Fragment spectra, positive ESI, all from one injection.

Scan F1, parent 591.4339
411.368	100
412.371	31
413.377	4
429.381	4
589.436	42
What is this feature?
Best ion formula, uncertain: C35H59O7+. This scan alone may not settle the call. RT = 8.0 min

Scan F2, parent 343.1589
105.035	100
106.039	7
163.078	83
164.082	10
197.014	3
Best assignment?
[M+H]+ of C20H22O5; best candidate, uncertain: Di(propylene glycol) dibenzoate, CC(COCC(C)OC(=O)c1ccccc1)OC(=O)c1ccccc1. Class: Benzene and substituted derivatives. RT = 8.1 min.
Fragment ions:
- 105.035 C7H5O+
- 163.078 C10H11O2+
Ranked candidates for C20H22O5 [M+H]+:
- 61% Di(propylene glycol) dibenzoate, CC(COCC(C)OC(=O)c1ccccc1)OC(=O)c1ccccc1
- 11% 2-(2-benzoyloxypropoxy)propyl benzoate, CC(COC(=O)c1ccccc1)OCC(C)OC(=O)c1ccccc1
- 10% 3-(3-benzoyloxypropoxy)propyl benzoate, O=C(OCCCOCCCOC(=O)c1ccccc1)c1ccccc1
- 9% 2-(1-benzoyloxypropan-2-yloxy)propyl benzoate, CC(COC(=O)c1ccccc1)OC(C)COC(=O)c1ccccc1
- 9% none of these

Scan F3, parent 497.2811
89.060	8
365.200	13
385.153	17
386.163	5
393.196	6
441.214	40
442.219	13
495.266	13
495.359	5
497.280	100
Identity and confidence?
[M+Na]+ of C28H43O4P; best candidate, uncertain: bis(2,4-ditert-butylphenyl) hydrogen phosphate, CC(C)(C)c1ccc(OP(=O)(O)Oc2ccc(C(C)(C)C)cc2C(C)(C)C)c(C(C)(C)C)c1. Class: Organic phosphoric acids and derivatives. Another ion of the same compound would help confirm this. RT = 8.1 min.
Fragment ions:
- 385.153 C20H27NaO4P+
- 441.214 C24H35NaO4P+ loss of C4H8
- 497.280 C28H43NaO4P+ (precursor)

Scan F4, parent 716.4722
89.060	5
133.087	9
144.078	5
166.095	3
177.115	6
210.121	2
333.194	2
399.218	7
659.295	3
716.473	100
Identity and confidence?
Small ions: 89.060 C4H9O2+. Commonly read as 89.060 (polyethylene glycol unit), though other structures fit. RT = 8.3 min

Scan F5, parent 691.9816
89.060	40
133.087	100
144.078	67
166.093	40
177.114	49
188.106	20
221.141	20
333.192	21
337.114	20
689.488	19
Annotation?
Small ions: 89.060 C4H9O2+. Commonly read as 89.060 (polyethylene glycol unit), though other structures fit. RT = 8.4 min

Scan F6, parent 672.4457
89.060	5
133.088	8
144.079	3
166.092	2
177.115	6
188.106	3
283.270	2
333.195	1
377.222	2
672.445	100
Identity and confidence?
Small ions: 89.060 C4H9O2+. Commonly read as 89.060 (polyethylene glycol unit), though other structures fit. RT = 8.4 min

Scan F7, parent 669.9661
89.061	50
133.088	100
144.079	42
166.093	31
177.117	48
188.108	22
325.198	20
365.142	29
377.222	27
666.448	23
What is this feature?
Small ions: 89.061 C4H9O2+. Commonly read as 89.061 (polyethylene glycol unit), though other structures fit. RT = 8.4 min

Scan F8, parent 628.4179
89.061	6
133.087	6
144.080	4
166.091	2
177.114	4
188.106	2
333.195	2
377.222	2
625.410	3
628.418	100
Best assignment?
Small ions: 89.061 C4H9O2+. Commonly read as 89.061 (polyethylene glycol unit), though other structures fit. RT = 8.4 min

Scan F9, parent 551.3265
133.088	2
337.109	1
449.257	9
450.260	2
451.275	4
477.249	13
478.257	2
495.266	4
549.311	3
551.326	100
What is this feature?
C33H44FN2O4+; most likely C33H43FN2O4 as [M+H]+. No structure assigned. This scan alone may not settle the call. RT = 8.5 min.
Fragment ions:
- 477.249 C30H34FO4+ loss of C3H10N2
- 495.266 C29H36FN2O4+ loss of C4H8
- 551.326 C33H44FN2O4+ (precursor)
Ranked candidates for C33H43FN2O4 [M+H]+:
- 27% Cc1nc2c(cc(C3CCC(C)(C)CC3)n2C)c(-c2cc(F)c3c(c2C)CCCO3)c1C(OC(C)(C)C)C(=O)O
- 73% none of these

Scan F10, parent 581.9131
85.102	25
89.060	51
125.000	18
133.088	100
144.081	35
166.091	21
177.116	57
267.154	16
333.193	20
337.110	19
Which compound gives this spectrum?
Small ions: 89.060 C4H9O2+, 85.102 C6H13+. Commonly read as 89.060 (polyethylene glycol unit), though other structures fit. RT = 8.5 min

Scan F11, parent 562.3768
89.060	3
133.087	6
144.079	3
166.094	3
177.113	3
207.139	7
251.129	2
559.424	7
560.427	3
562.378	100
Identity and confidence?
Small ions: 89.060 C4H9O2+. Commonly read as 89.060 (polyethylene glycol unit), though other structures fit. RT = 8.5 min

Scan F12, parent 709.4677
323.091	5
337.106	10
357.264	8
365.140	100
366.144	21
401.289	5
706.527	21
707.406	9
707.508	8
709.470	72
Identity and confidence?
Tentative formulas, best first: C43H65O8+ (72% of fragment height). RT = 8.7 min

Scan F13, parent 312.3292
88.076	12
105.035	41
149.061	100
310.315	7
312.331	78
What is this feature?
The ion is C20H42NO+. This scan alone may not settle the call. RT = 8.9 min

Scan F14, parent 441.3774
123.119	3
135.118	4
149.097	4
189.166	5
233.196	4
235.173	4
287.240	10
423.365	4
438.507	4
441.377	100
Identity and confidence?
Likely 11-oxo-alpha-amyrin, CC1CCC2(C)CCC3(C)C(=CC(=O)C4C5(C)CCC(O)C(C)(C)C5CCC43C)C2C1C (C30H48O2, [M+H]+). Class: Prenol lipids. RT = 8.9 min.
Fragment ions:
- 123.119 C9H15+
- 135.118 C10H15+
- 149.097 C10H13O+
- 189.166 C14H21+
- 287.240 C20H31O+
- 423.365 C30H47O+ loss of H2O
- 441.377 C30H49O2+ (precursor)
Ranked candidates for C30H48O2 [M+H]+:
- 71% 11-oxo-alpha-amyrin, CC1CCC2(C)CCC3(C)C(=CC(=O)C4C5(C)CCC(O)C(C)(C)C5CCC43C)C2C1C
- 16% 11-oxo-beta-amyrin, CC1(C)CCC2(C)CCC3(C)C(=CC(=O)C4C5(C)CCC(O)C(C)(C)C5CCC43C)C2C1
- 13% none of these

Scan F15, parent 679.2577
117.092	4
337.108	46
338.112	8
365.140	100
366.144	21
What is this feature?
Tentative formulas, best first: C31H44NaO15+ (97% of fragment height). RT = 9.0 min

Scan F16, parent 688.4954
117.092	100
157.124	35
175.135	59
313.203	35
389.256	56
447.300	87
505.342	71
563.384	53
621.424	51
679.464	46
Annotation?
Best ion formula, uncertain: C37H70NO10+. Another ion of the same compound would help confirm this. RT = 9.0 min.
Fragment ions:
- 117.092 C6H13O2+
- 157.124 C9H17O2+
- 313.203 C17H29O5+
- 389.256 C20H37O7+
- 447.300 C23H43O8+
- 505.342 C26H49O9+
- 563.384 C29H55O10+

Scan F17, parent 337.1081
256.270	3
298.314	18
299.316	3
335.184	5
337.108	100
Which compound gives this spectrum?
Best ion formula, uncertain: C18H18NaO5+. This scan alone may not settle the call. RT = 9.1 min

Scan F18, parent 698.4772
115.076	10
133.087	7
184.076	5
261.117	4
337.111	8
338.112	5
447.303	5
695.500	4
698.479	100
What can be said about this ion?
Tentatively the lipid PC 30:4 (C38H68NO8P, [M+H]+). RT = 9.2 min.
Fragment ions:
- 115.076 C6H11O2+
- 447.303 C27H44O3P+
- 698.479 C38H69NO8P+ (precursor)

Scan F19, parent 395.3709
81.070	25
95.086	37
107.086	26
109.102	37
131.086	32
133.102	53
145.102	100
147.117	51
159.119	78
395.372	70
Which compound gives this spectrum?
C29H47+; most likely C29H50O2 as [M+H-2H2O]+. No structure assigned. Class: Steroids and steroid derivatives. RT = 9.3 min.
Fragment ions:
- 81.070 C6H9+
- 95.086 C7H11+
- 107.086 C8H11+
- 109.102 C8H13+
- 131.086 C10H11+
- 133.102 C10H13+
- 145.102 C11H13+
- 147.117 C11H15+
- 159.119 C12H15+
- 395.372 C29H47+ (precursor)

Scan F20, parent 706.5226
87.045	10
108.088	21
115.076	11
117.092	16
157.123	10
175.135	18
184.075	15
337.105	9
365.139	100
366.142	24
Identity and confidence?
Small ions: 87.045 C4H7O2+. RT = 9.3 min

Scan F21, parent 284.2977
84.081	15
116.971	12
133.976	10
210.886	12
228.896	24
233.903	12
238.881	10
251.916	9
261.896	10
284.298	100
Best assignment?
C18H38NO+; most likely C18H37NO as [M+H]+. No structure assigned. RT = 9.3 min

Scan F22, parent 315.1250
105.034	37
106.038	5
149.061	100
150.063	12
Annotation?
[M+H]+ of C18H18O5; probably Diethylene glycol dibenzoate, O=C(OCCOCCOC(=O)c1ccccc1)c1ccccc1 or a near isomer. RT = 9.4 min.
Fragment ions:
- 105.034 C7H5O+
- 149.061 C9H9O2+
Ranked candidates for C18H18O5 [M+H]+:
- 45% Diethylene glycol dibenzoate, O=C(OCCOCCOC(=O)c1ccccc1)c1ccccc1
- 55% none of these

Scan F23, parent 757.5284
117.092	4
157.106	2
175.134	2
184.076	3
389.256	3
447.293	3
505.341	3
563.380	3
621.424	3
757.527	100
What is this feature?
Best ion formula, uncertain: C42H75N2NaO6P+. Another ion of the same compound would help confirm this. RT = 9.4 min.
Fragment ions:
- 117.092 C6H13O2+
- 447.293 C20H45N2NaO5P+
- 757.527 C42H75N2NaO6P+ (precursor)

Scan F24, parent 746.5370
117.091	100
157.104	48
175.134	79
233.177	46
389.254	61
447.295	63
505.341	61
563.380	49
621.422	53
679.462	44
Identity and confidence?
No annotation. RT = 9.4 min

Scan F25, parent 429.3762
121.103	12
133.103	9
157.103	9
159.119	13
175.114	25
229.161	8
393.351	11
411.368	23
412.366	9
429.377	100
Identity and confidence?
C29H49O2+; most likely C29H48O2 as [M+H]+. No structure assigned. RT = 9.4 min.
Fragment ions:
- 121.103 C9H13+
- 133.103 C10H13+
- 157.103 C12H13+
- 229.161 C16H21O+
- 393.351 C29H45+ loss of 2 H2O
- 429.377 C29H49O2+ (precursor)
Ranked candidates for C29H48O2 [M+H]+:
- 28% CCC(CCC(C)C1CCC2C3C(=O)C=C4CC(O)CCC4(C)C3CCC12C)C(C)C
- 4% CCC(CCC(C)C1CCC2C3C(C=O)=C4CC(O)CCC4(C)C3CCC12C)C(C)C
- 3% 6alpha-hydroxystigmast-4-en-3-one, CCC(CCC(C)C1CCC2C3CC(O)C4=CC(=O)CCC4(C)C3CCC12C)C(C)C
- 65% none of these

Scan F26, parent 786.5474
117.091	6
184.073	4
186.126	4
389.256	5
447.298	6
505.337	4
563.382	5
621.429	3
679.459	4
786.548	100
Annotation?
Probably PC O-36:6, C44H78NO7P, as [M+Na]+. Another ion of the same compound would help confirm this. RT = 9.6 min.
Fragment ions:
- 117.091 C6H13O2+
- 186.126 C11H17NNa+
- 786.548 C44H78NNaO7P+ (precursor)

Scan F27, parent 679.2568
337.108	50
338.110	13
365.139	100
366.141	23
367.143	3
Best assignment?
Tentative formulas, best first: C28H43N2O17+ (100% of fragment height). RT = 9.7 min

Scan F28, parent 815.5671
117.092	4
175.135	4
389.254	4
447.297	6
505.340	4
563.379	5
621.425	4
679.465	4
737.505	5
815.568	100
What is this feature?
Best ion formula, uncertain: C46H81NaO8P+. Another ion of the same compound would help confirm this. RT = 9.8 min.
Fragment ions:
- 117.092 C6H13O2+
- 175.135 C9H19O3+
- 563.379 C31H57NaO5P+
- 737.505 C40H75NaO8P+ loss of C6H6

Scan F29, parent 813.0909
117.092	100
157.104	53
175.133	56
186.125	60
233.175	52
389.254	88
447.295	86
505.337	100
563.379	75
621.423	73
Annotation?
Unassigned. RT = 9.9 min

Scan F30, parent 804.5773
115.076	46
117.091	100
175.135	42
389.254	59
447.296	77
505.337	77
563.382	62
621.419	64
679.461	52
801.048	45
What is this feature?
Unknown. RT = 9.9 min

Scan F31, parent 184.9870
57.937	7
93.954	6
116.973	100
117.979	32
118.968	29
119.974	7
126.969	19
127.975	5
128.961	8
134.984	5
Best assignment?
Reads as inorganic or metal-containing ion. RT = 10.2 min

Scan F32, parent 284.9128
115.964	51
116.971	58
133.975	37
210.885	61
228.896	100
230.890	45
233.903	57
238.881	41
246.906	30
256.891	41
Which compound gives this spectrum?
Reads as inorganic or metal-containing ion. RT = 10.2 min

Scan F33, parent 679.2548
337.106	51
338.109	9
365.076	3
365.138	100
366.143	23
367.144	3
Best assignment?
Tentative formulas, best first: C33H43O15+ (100% of fragment height). RT = 10.3 min

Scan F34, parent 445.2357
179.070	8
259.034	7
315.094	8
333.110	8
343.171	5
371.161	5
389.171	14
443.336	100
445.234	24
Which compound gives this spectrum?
Best ion formula, uncertain: C20H39NaO7P+. Much of the strong signal is not assigned to this ion. RT = 10.4 min

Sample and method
Species: Homo sapiens
MS platform: maXis
Preparation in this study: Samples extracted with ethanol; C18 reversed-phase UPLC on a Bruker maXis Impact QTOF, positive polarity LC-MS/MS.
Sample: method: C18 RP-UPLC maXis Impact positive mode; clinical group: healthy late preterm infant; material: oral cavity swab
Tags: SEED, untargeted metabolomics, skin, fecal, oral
